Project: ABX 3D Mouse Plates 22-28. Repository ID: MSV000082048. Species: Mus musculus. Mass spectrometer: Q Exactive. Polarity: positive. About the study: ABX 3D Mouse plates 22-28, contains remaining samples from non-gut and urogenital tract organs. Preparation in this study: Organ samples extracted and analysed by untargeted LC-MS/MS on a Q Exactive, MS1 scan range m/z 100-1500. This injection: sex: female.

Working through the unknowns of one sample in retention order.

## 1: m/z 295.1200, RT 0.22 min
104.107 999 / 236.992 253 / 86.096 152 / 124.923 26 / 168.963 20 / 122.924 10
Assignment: Low-mass fragments fit 104.107 C5H14NO+, 86.096 C5H12N+. Possible markers: 104.107 (choline), 86.096 (leucine or isoleucine immonium). Tentative formulas, best first: C15H20ClN2O2+, score 0.49. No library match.

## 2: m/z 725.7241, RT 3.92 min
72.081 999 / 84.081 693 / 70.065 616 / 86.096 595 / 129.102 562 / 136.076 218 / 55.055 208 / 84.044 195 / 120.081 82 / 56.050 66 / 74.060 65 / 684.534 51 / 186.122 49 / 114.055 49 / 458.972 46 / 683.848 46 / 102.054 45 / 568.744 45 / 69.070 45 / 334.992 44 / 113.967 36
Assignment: Low-mass fragments fit 136.076 C8H10NO+, 129.102 C6H13N2O+, 120.081 C8H10N+, 86.096 C5H12N+, 84.081 C5H10N+, 84.044 C4H6NO+, 74.060 C3H8NO+, 72.081 C4H10N+, 70.065 C4H8N+, 55.055 C4H7+. Possible markers: 136.076 (tyrosine immonium), 86.096 (leucine or isoleucine immonium), 84.081 (lysine or pipecolate immonium). No confident formula. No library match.

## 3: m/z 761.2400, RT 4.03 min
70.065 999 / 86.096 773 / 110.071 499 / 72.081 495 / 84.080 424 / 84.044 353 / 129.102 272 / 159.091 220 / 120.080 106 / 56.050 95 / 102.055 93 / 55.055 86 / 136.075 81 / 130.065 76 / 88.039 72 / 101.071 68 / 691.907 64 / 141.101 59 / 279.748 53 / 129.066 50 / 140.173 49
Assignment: Low-mass fragments fit 159.091 C10H11N2+, 136.075 C8H10NO+, 130.065 C9H8N+, 129.102 C6H13N2O+, 120.080 C8H10N+, 110.071 C5H8N3+, 102.055 C4H8NO2+, 101.071 C4H9N2O+, 88.039 C3H6NO2+, 86.096 C5H12N+, 84.080 C5H10N+, 84.044 C4H6NO+, 72.081 C4H10N+, 70.065 C4H8N+, 55.055 C4H7+. Possible markers: 159.091 (tryptophan immonium), 110.071 (histidine immonium), 86.096 (leucine or isoleucine immonium). No confident formula. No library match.

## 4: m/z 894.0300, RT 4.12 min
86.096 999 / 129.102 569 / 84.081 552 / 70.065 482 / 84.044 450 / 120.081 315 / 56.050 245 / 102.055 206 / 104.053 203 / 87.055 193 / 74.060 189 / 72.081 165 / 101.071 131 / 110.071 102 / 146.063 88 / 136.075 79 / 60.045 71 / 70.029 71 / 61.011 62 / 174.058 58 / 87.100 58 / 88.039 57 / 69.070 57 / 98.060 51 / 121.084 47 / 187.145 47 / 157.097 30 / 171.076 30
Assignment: Low-mass fragments fit 136.075 C8H10NO+, 129.102 C6H13N2O+, 120.081 C8H10N+, 110.071 C5H8N3+, 102.055 C4H8NO2+, 101.071 C4H9N2O+, 98.060 C5H8NO+, 88.039 C3H6NO2+, 87.055 C3H7N2O+, 86.096 C5H12N+, 84.081 C5H10N+, 84.044 C4H6NO+, 74.060 C3H8NO+, 72.081 C4H10N+, 70.065 C4H8N+, 70.029 C3H4NO+, 69.070 C5H9+, 60.045 C2H6NO+. Possible markers: 120.081 (phenylalanine immonium), 86.096 (leucine or isoleucine immonium), 84.081 (lysine or pipecolate immonium). No confident formula. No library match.

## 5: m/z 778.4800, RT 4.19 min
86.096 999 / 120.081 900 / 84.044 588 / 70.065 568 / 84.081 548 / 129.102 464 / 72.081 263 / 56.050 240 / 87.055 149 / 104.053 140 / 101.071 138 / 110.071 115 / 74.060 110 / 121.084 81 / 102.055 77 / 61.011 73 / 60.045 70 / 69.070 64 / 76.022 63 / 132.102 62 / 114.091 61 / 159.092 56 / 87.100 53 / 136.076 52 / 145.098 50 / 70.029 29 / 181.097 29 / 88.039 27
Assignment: Low-mass fragments fit 159.092 C10H11N2+, 136.076 C8H10NO+, 132.102 C6H14NO2+, 129.102 C6H13N2O+, 120.081 C8H10N+, 114.091 C6H12NO+, 110.071 C5H8N3+, 102.055 C4H8NO2+, 101.071 C4H9N2O+, 87.055 C3H7N2O+, 86.096 C5H12N+, 84.081 C5H10N+, 84.044 C4H6NO+, 74.060 C3H8NO+, 72.081 C4H10N+, 70.065 C4H8N+, 69.070 C5H9+, 60.045 C2H6NO+, 56.050 C3H6N+. Possible markers: 120.081 (phenylalanine immonium), 86.096 (leucine or isoleucine immonium), 84.081 (lysine or pipecolate immonium). No confident formula. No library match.

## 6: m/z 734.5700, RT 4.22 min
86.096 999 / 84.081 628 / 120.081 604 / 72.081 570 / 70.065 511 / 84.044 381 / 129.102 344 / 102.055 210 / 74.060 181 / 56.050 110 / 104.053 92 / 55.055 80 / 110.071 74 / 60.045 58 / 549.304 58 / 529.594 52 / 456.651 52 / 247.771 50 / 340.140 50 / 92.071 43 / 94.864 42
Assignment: Low-mass fragments fit 129.102 C6H13N2O+, 120.081 C8H10N+, 110.071 C5H8N3+, 102.055 C4H8NO2+, 86.096 C5H12N+, 84.081 C5H10N+, 84.044 C4H6NO+, 74.060 C3H8NO+, 72.081 C4H10N+, 70.065 C4H8N+, 60.045 C2H6NO+, 56.050 C3H6N+, 55.055 C4H7+. Possible markers: 120.081 (phenylalanine immonium), 86.096 (leucine or isoleucine immonium), 84.081 (lysine or pipecolate immonium). No confident formula. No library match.

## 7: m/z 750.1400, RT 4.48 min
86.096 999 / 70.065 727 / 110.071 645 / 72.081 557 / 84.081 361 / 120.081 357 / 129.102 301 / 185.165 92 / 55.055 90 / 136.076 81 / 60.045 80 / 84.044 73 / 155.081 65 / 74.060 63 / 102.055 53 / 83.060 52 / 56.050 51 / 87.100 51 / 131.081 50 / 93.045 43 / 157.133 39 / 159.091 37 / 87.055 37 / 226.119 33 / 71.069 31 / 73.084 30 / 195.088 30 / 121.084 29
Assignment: Low-mass fragments fit 155.081 C7H11N2O2+, 136.076 C8H10NO+, 129.102 C6H13N2O+, 120.081 C8H10N+, 110.071 C5H8N3+, 102.055 C4H8NO2+, 86.096 C5H12N+, 84.081 C5H10N+, 84.044 C4H6NO+, 83.060 C4H7N2+, 74.060 C3H8NO+, 72.081 C4H10N+, 70.065 C4H8N+, 60.045 C2H6NO+, 56.050 C3H6N+, 55.055 C4H7+. Possible markers: 120.081 (phenylalanine immonium), 110.071 (histidine immonium), 86.096 (leucine or isoleucine immonium). No confident formula. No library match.

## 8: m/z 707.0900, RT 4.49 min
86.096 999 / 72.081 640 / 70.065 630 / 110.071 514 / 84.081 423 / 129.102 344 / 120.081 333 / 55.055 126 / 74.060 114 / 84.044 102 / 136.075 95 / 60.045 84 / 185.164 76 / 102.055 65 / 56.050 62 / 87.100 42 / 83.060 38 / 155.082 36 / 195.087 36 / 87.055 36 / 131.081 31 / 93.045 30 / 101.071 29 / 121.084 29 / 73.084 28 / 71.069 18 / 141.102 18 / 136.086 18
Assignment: Low-mass fragments fit 136.075 C8H10NO+, 129.102 C6H13N2O+, 120.081 C8H10N+, 110.071 C5H8N3+, 102.055 C4H8NO2+, 86.096 C5H12N+, 84.081 C5H10N+, 84.044 C4H6NO+, 74.060 C3H8NO+, 72.081 C4H10N+, 70.065 C4H8N+, 60.045 C2H6NO+, 55.055 C4H7+. Possible markers: 120.081 (phenylalanine immonium), 110.071 (histidine immonium), 86.096 (leucine or isoleucine immonium). No confident formula. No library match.
